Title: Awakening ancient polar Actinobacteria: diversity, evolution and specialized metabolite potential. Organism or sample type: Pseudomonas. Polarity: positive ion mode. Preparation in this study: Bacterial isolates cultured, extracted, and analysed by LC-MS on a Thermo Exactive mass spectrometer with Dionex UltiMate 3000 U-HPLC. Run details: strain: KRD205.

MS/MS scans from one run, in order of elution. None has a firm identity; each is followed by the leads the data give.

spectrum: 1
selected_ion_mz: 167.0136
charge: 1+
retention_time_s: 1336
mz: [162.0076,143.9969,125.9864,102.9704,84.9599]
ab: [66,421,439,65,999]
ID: Likely inorganic or metal-containing ion. Confidence 0.80.

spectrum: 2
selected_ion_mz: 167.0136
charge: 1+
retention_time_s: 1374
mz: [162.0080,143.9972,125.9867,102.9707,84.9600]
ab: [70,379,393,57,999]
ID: Likely inorganic or metal-containing ion. Confidence 0.80.

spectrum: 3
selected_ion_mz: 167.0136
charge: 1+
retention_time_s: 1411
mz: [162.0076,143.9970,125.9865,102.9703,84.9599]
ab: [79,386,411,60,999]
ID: Likely inorganic or metal-containing ion. Confidence 0.80.

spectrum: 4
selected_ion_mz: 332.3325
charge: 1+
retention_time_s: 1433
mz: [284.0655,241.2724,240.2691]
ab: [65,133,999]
ann: [null,null,"C16H34N+ loss of C7H8"]
ID: Likely Benzyl-dimethyl-tetradecylammonium, CCCCCCCCCCCCCC[N+](C)(C)Cc1ccccc1 or a close isomer (C23H42N, [M]+). Class: Benzene and substituted derivatives. This scan alone may not settle the call. Confidence 0.86.
Possible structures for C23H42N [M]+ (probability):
- 0.86 Benzyl-dimethyl-tetradecylammonium, CCCCCCCCCCCCCC[N+](C)(C)Cc1ccccc1
- 0.14 something else

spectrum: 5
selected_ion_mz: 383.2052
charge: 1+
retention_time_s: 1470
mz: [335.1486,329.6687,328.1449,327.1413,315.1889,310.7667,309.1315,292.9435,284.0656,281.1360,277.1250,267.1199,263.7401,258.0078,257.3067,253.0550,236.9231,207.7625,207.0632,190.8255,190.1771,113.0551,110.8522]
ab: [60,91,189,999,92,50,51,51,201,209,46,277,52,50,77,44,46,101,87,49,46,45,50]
ann: [null,null,null,"C14H24NaO7+ loss of C4H8",null,null,"C14H22NaO6+ loss of C4H10O",null,null,"C13H22NaO5+",null,"C12H20NaO5+",null,null,null,null,null,null,"C9H12NaO4+",null,null,null,null]
ID: [M+Na]+ of C18H32O7; best candidate, uncertain: Tributyl citrate, CCCCOC(=O)CC(O)(CC(=O)OCCCC)C(=O)OCCCC. Class: Carboxylic acids and derivatives. Confidence 0.61.
Possible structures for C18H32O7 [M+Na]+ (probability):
- 0.61 Tributyl citrate, CCCCOC(=O)CC(O)(CC(=O)OCCCC)C(=O)OCCCC
- 0.09 C#CCOCCOCCOCCOCCOCCC(=O)OC(C)(C)C
- 0.04 tris(2-methylpropyl) 2-hydroxypropane-1,2,3-tricarboxylate, CC(C)COC(=O)CC(O)(CC(=O)OCC(C)C)C(=O)OCC(C)C
- 0.26 something else

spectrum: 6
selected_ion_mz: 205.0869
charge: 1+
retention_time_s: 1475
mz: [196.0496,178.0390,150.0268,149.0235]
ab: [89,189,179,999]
ann: [null,null,null,"C8H5O3+ loss of C4H8"]
ID: The ion is C12H13O3+. This scan alone may not settle the call. Confidence 0.92.

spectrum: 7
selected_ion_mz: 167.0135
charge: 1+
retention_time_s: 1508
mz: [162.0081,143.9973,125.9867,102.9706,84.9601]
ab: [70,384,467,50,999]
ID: Likely inorganic or metal-containing ion. Confidence 0.80.

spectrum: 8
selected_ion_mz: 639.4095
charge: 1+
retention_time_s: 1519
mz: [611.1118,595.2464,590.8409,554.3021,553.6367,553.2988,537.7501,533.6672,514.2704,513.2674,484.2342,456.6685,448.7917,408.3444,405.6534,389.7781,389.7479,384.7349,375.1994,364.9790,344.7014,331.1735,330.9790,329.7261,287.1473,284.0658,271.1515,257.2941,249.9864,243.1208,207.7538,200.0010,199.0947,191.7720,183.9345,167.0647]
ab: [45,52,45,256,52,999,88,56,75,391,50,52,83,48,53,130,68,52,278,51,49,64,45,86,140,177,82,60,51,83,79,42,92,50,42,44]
ann: [null,null,null,null,null,"C27H46NaO10+ loss of C6H14",null,null,null,"C24H42NaO10+",null,null,null,null,null,null,null,null,"C16H32NaO8+",null,null,"C14H28NaO7+",null,null,"C12H24NaO6+",null,"C12H24NaO5+",null,null,"C10H20NaO5+",null,null,"C8H16NaO4+",null,null,null]
ID: Best ion formula, uncertain: C33H60NaO10+. Confidence 0.67.

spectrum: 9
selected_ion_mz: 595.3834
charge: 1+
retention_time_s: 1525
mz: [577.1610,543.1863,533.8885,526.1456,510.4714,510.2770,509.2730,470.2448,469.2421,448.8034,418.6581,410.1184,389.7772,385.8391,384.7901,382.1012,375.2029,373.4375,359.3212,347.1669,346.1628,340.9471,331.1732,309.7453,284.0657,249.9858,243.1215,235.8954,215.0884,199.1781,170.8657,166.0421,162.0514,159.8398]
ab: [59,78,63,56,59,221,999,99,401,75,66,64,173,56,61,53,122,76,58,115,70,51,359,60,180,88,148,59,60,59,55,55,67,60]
ann: [null,null,null,null,null,null,"C25H42NaO9+ loss of C6H14",null,"C22H38NaO9+",null,null,null,null,null,null,null,"C18H31O8+",null,null,"C14H28NaO8+",null,null,"C14H28NaO7+",null,null,null,"C10H20NaO5+",null,null,null,null,null,null,null]
ID: Best ion formula, uncertain: C31H56NaO9+. Confidence 0.69.
Possible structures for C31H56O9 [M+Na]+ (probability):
- 0.05 CCCCCCC(C)(C)c1ccc(OCCOCCOCCOCCOCCOCCOCCOCCO)cc1
- 0.05 CCC(C)(C)CC(C)(C)c1ccc(OCCOCCOCCOCCOCCOCCOCCOCCO)cc1 (in silico)
- 0.90 something else

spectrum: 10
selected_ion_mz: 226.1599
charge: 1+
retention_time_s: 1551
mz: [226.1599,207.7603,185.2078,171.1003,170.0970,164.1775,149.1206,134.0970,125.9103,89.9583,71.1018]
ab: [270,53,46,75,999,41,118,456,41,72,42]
ann: ["C16H20N+ (precursor)",null,null,null,"C12H12N+ loss of C4H8",null,"C10H15N+•","C9H12N+ loss of C7H8",null,null,null]
ID: The ion is C16H20N+. This scan alone may not settle the call. Confidence 0.97.

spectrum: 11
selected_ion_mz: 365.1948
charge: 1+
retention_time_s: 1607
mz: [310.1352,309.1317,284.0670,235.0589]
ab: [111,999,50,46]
ann: [null,"C14H22NaO6+ loss of C4H8",null,"C10H12NaO5+"]
ID: Ion C18H30NaO6+, likely [M+Na]+ of C18H30O6; structure open. This scan alone may not settle the call. Confidence 0.70.
Possible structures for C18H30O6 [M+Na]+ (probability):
- 0.24 tributyl (Z)-prop-1-ene-1,2,3-tricarboxylate, CCCCOC(=O)C=C(CC(=O)OCCCC)C(=O)OCCCC
- 0.12 tris(2-methylpropyl) (E)-prop-1-ene-1,2,3-tricarboxylate, CC(C)COC(=O)C=C(CC(=O)OCC(C)C)C(=O)OCC(C)C
- 0.64 something else

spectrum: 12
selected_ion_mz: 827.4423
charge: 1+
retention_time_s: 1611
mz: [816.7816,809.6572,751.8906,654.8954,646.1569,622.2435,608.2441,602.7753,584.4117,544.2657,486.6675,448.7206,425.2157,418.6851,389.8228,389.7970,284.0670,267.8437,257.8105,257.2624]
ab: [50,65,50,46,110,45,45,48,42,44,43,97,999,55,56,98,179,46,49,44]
ann: [null,null,null,null,null,null,null,null,null,null,null,null,"C20H34NaO8+",null,null,null,null,null,null,null]
ID: Best ion formula, uncertain: C40H68NaO16+. Confidence 0.83.

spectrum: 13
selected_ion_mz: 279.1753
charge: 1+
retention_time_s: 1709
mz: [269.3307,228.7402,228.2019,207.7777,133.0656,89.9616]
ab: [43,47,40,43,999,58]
ann: [null,null,null,null,"C9H9O+",null]
ID: Best ion formula, uncertain: C20H23O+. This scan alone may not settle the call. Confidence 0.82.

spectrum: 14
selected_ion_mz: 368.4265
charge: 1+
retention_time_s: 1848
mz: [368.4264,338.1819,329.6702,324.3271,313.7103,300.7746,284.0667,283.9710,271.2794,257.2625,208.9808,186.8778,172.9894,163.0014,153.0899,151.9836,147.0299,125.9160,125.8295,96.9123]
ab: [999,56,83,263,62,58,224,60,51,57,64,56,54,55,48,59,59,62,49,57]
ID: Best ion formula, uncertain: C25H54N+. This scan alone may not settle the call.

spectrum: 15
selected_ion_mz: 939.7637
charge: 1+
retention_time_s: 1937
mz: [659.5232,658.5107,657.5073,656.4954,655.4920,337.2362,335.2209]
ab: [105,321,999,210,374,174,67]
ann: [null,null,"C39H70NaO6+",null,"C39H68NaO6+","C18H34NaO4+","C18H32NaO4+"]
ID: Best ion formula, uncertain: C57H104NaO8+.

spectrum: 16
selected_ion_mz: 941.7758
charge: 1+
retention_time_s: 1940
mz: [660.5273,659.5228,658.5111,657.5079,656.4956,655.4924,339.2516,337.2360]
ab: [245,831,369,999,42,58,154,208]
ann: [null,"C39H72NaO6+",null,"C39H70NaO6+",null,"C39H68NaO6+","C18H36NaO4+","C18H34NaO4+"]
ID: Best ion formula, uncertain: C57H106NaO8+.
